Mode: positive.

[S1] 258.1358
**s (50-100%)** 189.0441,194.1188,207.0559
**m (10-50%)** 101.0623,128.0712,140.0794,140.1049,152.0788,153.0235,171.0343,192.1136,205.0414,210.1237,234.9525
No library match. No confident formula. Precursor loses CH2O2 + H2O to 194.1188. Eluted at 0.7 min.

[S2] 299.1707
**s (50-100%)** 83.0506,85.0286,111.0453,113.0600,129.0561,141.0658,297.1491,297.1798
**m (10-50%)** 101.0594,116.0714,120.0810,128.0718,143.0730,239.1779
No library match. No confident formula. By mass alone: 116.0714 C5H10NO2+, 85.0286 C4H5O2+, 83.0506 C5H7O+. Eluted at 0.5 min.

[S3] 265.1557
**s (50-100%)** 165.1035 [C9H13N2O+],265.1564 [C14H21N2O3+ precursor]
**m (10-50%)** 123.0929 [C7H11N2+],194.0509,247.1097,263.1413
**w (0-10%)** 101.0609 [C5H9O2+],120.0828 [C8H10N+],136.0772 [C8H10NO+],147.0933 [C9H11N2+],163.0893,165.0242,166.0878 [C9H12NO2+ (loss of C5H9NO)],166.1073
Best ion formula, uncertain: C14H21N2O3+. This spectrum alone may not be enough to confirm it. Eluted at 0.6 min.

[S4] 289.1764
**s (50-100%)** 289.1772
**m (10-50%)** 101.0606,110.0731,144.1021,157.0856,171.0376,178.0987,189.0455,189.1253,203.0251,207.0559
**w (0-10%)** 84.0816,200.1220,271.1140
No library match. No confident formula. By mass alone: 84.0816 C5H10N+. Commonly read as 84.0816 (lysine or pipecolate immonium), though other structures fit. Eluted at 0.8 min.

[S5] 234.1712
**s (50-100%)** 98.0971 [C6H12N+],216.1607 [C11H22NO3+ (loss of H2O)],234.1710 [C11H24NO4+ precursor]
**m (10-50%)** 101.0615 [C5H9O2+],112.1124 [C7H14N+],116.1086 [C6H14NO+],126.0934 [C7H12NO+],133.0777,135.0955,140.1081 [C8H14NO+ (loss of C3H10O3)],158.1204,186.0960,190.0886,192.1051
C11H24NO4+; most likely C11H23NO4 as [M+H]+. No structure assigned. Eluted at 0.4 min.

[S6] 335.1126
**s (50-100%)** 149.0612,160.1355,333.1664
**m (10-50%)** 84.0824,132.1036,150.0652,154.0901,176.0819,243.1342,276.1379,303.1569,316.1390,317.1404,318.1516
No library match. No confident formula. By mass alone: 160.1355 C8H18NO2+, 132.1036 C6H14NO2+, 84.0824 C5H10N+. Commonly read as 84.0824 (lysine or pipecolate immonium), though other structures fit. Eluted at 0.3 min.

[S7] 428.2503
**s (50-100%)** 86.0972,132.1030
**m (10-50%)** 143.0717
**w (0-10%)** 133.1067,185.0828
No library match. Formula candidates: C22H38NO5S+ 0.65. The first would be C22H37NO5S as [M+H]+. If C22H38NO5S+: fragment formulas: 185.0828 C9H13O4+, 143.0717 C7H11O3+, 132.1030 C6H14NO2+, 86.0972 C5H12N+. Eluted at 0.4 min.

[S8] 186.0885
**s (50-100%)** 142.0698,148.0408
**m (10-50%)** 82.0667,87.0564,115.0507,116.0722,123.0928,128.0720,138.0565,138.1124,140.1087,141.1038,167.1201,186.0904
Best ion formula, uncertain: C7H12N3O3+. This spectrum alone may not be enough to confirm it. Much of the strong signal is not assigned to this ion. Eluted at 0.4 min.

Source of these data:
Sample origin: Homo sapiens
Mass spectrometer: impact
Material: Stool
Method: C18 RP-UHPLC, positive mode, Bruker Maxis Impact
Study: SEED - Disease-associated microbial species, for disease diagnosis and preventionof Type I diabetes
